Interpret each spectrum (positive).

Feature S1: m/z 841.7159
TALL: 184.0281 [C8H9O3P+•] 823.7961
MEDIUM: 717.7219 [C47H93N2O2+] 781.7339 782.6933
Result: Probably SM 44:2;O2, C49H97N2O6P, as [M+H]+. A better scan would help confirm this. Retention 24.1 min.

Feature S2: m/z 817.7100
TALL: 184.0742 [C5H15NO4P+] 185.0716 799.8596
MEDIUM: 186.0609 798.8839
Result: Likely formula C47H97N2O6P ([M+H]+, ion C47H98N2O6P+). A better scan would help confirm this. Retention 24.2 min.

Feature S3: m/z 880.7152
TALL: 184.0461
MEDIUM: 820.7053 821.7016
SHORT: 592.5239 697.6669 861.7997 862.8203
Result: Tentative composition C52H99NO7P+. A better scan would help confirm this. Retention 24.3 min.

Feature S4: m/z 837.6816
TALL: 654.6174 778.6093 [C44H86NNaO6P+ (loss of C3H9N)]
MEDIUM: 146.9821 [C2H5NaO4P+]
SHORT: 837.6828 [C47H95N2NaO6P+ precursor]
Result: Probably SM 42:1;O2, C47H95N2O6P, as [M+Na]+. Retention 24.3 min.

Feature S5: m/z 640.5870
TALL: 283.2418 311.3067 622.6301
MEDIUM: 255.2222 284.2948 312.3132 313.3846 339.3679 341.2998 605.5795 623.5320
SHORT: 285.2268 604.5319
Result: Likely formula C39H74O5 ([M+NH4]+, ion C39H78NO5+). Retention 24.4 min.

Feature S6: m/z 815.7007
TALL: 184.0844 [C8H12N2O3+•] 797.8217
SHORT: 797.1957
Result: Probably SM 42:1;O2, C47H95N2O6P, as [M+H]+. Retention 24.5 min.

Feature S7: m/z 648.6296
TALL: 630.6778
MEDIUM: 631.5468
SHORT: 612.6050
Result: Ion formula C42H82NO3+; adduct and structure open. A better scan would help confirm this. Much of the strong signal is not assigned to this ion. Retention 24.5 min.

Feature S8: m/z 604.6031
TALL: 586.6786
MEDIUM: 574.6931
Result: Ion formula C40H78NO2+; adduct and structure open. A better scan would help confirm this. Much of the strong signal is not assigned to this ion. Retention 24.5 min.

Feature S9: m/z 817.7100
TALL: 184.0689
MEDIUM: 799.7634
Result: Tentative composition C47H98N2O6P+. A better scan would help confirm this. Retention 24.5 min.

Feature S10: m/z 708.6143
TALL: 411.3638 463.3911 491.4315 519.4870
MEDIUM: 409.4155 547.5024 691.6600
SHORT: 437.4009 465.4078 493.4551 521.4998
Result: Ion formula C43H82NO6+; adduct and structure open. A better scan would help confirm this. Much of the strong signal is not assigned to this ion. Retention 24.7 min.

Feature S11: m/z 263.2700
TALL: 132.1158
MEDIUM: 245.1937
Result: Tentative composition C14H35N2O2+. A better scan would help confirm this. Retention 24.7 min.

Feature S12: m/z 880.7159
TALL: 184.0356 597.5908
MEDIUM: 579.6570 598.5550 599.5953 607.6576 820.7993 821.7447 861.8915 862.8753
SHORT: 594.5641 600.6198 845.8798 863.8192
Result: Tentative composition C52H99NO7P+. Retention 24.8 min.

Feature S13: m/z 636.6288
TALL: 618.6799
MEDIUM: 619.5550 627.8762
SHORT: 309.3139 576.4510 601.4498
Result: Tentative composition C41H82NO3+. A better scan would help confirm this. Much of the strong signal is not assigned to this ion. Retention 24.9 min.

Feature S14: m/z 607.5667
TALL: 95.0854 [C7H11+] 109.1012 [C8H13+] 607.5665 [C39H75O4+ precursor]
MEDIUM: 97.1011 [C7H13+] 111.1169 [C8H15+] 123.1170 [C9H15+] 137.1328 [C10H17+] 267.2686 [C18H35O+]
SHORT: 125.1325 [C9H17+] 151.1483 [C11H19+] 165.1640 [C12H21+] 249.2581 [C18H33+] 268.2724 495.2672
Result: Ion formula C39H75O4+; adduct and structure open. Retention 25.1 min.

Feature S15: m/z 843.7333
TALL: 184.0290 [C8H9O3P+•] 825.7138
SHORT: 783.4998
Result: Probably SM 44:1;O2, C49H99N2O6P, as [M+H]+. A better scan would help confirm this. Retention 25.1 min.

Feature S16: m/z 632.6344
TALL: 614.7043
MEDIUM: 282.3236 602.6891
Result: Tentative composition C42H82NO2+. A better scan would help confirm this. Much of the strong signal is not assigned to this ion. Retention 25.3 min.

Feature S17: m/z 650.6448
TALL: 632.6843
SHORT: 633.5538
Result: Tentative composition C42H84NO3+. Much of the strong signal is not assigned to this ion. Retention 25.3 min.

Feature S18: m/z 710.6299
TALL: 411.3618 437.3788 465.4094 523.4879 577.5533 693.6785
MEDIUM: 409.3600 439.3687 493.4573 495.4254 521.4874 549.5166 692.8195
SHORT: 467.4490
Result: Tentative composition C43H84NO6+. A better scan would help confirm this. Much of the strong signal is not assigned to this ion. Retention 25.5 min.

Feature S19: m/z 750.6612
TALL: 453.4313 [C29H57O3+] 477.4562 491.4272 561.5344
MEDIUM: 451.4506 [C30H59O2+] 479.4725 505.4746 519.4801 [C34H63O3+] 533.4709 547.5351 575.5726 733.7051
SHORT: 465.4333 563.5185
Result: Ion formula C46H88NO6+; adduct and structure open. A better scan would help confirm this. Retention 25.8 min.

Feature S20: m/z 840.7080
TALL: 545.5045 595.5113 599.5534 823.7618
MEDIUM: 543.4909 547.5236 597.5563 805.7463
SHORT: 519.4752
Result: Ion formula C53H94NO6+; adduct and structure open. A better scan would help confirm this. Much of the strong signal is not assigned to this ion. Retention 25.9 min.

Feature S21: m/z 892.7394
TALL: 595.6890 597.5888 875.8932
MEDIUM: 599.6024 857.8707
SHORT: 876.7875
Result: Tentative composition C57H98NO6+. A better scan would help confirm this. Much of the strong signal is not assigned to this ion. Retention 26.0 min.

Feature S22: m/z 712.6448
TALL: 439.4033 467.4202 523.5020 551.5421 [C36H71O3+]
MEDIUM: 411.3588 495.4326
SHORT: 440.0083 694.7329
Result: Tentative composition C43H86NO6+. Retention 26.1 min.

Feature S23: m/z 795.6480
TALL: 795.6496 [C49H88NaO6+ precursor]
MEDIUM: 491.4111 [C31H55O4+] 493.4268 [C31H57O4+] 513.3929 515.4085 601.5204 [C39H69O4+] 623.5030 [C39H68NaO4+]
SHORT: 492.4144 494.4297 514.3967 516.4119 567.4398 [C35H60NaO4+] 602.5237 624.5059
Result: Tentative composition C49H88NaO6+. Retention 26.1 min.

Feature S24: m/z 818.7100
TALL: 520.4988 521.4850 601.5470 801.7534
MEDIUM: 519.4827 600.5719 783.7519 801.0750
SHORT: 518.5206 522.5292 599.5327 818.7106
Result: Tentative composition C51H94NO6+. The selected precursor is its M+2 isotope peak. Retention 26.2 min.

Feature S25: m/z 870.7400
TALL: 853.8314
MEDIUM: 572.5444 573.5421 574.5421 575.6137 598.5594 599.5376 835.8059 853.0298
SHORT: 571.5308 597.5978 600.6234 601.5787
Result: Tentative composition C55H98NO6+. The selected precursor is its M+2 isotope peak. Retention 26.4 min.

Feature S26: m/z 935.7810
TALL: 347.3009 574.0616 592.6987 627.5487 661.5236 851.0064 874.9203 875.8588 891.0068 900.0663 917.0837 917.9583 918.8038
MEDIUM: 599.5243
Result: Tentative composition C59H103N2O6+. This ion alone may not settle the call. Retention 26.5 min.

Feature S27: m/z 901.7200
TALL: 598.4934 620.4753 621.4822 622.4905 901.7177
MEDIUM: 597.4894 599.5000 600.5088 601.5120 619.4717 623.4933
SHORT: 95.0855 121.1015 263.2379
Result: Fragments with one fitting formula: 121.1015 C9H13+, 95.0855 C7H11+. Formula: undetermined. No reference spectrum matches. Retention 26.5 min.

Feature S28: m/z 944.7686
TALL: 597.6519 599.5740 [C41H75O2+] 647.5950 [C42H79O4+] 927.8702
MEDIUM: 623.5885 649.6071 909.8840
SHORT: 311.2694 337.3276 601.5698 [C44H73+] 625.6046 927.1377
Result: Likely formula C61H98O6 ([M+NH4]+, ion C61H102NO6+). Retention 26.5 min.

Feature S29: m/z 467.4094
TALL: 95.0854 [C7H11+] 109.1013 [C8H13+] 155.1433 [C10H19O+] 467.4101 [C29H55O4+ precursor]
MEDIUM: 97.1010 [C7H13+] 111.1168 [C8H15+] 123.1170 [C9H15+] 137.1328 [C10H17+] 183.1745 [C12H23O+] 211.2061 [C14H27O+] 239.2375 [C16H31O+]
SHORT: 165.1642 [C12H21+]
Result: Tentative composition C29H55O4+. Retention 26.6 min.

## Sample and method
Species: Homo sapiens
Acquired on: LTQ Velos ETD
Preparation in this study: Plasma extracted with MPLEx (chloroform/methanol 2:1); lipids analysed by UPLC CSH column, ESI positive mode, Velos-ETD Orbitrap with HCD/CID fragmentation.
Material: blood plasma
Method: LC-MS/MS lipidomics, positive mode
Project: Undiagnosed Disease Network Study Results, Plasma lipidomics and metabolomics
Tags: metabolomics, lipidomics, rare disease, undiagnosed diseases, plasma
